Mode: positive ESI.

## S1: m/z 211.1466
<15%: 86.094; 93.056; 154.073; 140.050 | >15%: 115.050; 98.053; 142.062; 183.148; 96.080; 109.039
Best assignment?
No annotation. Elutes at 2421 s.

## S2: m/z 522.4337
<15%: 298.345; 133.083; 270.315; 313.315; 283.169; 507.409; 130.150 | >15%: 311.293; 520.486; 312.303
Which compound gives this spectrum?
Candidate ion formulas, none certain: C35H56NO2+ (52% of fragment height). Elutes at 2012 s.

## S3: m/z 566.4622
<15%: 551.446; 564.582; 549.438 [C30H61O8+ (loss of NH3)]; 109.099 [C8H13+]; 313.319; 327.207; 564.432; 551.597 | >15%: 311.293 [C20H39O2+]; 312.302
Best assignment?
Tentatively CCCCCCCCCCCCCCCCCC(=O)OCCOCCOCCOCCOCCOCCO or a related isomer (C30H60O8, [M+NH4]+). Class: Fatty Acyls. Estimated probability 0.66. Elutes at 2009 s.
Structure candidates for C30H60O8 [M+NH4]+, most likely first: CCCCCCCCCCCCCCCCCC(=O)OCCOCCOCCOCCOCCOCCO, p=0.66; none of these, p=0.34

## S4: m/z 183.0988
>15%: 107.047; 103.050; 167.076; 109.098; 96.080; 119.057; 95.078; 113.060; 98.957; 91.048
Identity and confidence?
Mass differences fit C2H2O3 to 109.098. Elutes at 2422 s.

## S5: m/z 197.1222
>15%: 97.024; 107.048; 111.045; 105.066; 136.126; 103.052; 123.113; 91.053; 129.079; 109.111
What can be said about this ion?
No confident match or formula. Elutes at 2415 s.

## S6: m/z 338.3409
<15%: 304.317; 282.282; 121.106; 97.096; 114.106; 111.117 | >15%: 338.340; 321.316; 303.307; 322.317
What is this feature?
Best ion formula, uncertain: C22H44NO+. Elutes at 2052 s.

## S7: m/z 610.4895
<15%: 593.464 [C32H65O9+ (loss of NH3)]; 610.487 [C32H68NO9+ precursor]; 595.481; 594.463; 313.298; 309.282; 596.480; 371.231 | >15%: 311.295 [C20H39O2+]; 312.299
Best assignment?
Tentatively CCCCCCCCCCCCCCCCCC(=O)OCCOCCOCCOCCOCCOCCOCCO or a related isomer (C32H64O9, [M+NH4]+). Class: Fatty Acyls. Estimated probability 0.55. Elutes at 2006 s.
Structure candidates for C32H64O9 [M+NH4]+, most likely first: CCCCCCCCCCCCCCCCCC(=O)OCCOCCOCCOCCOCCOCCOCCO, p=0.55; none of these, p=0.45

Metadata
Species: Bacteria (unidentified marine isolate)
Instrument: micrOTOF-Q II
Method: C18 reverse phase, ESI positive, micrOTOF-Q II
Medium: A1 liquid medium
Material: bacterial culture extract
Extract: ethyl acetate
Insecticidal activity class: C
Dataset: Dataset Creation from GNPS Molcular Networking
Keywords: Marine, Bacteria
MassIVE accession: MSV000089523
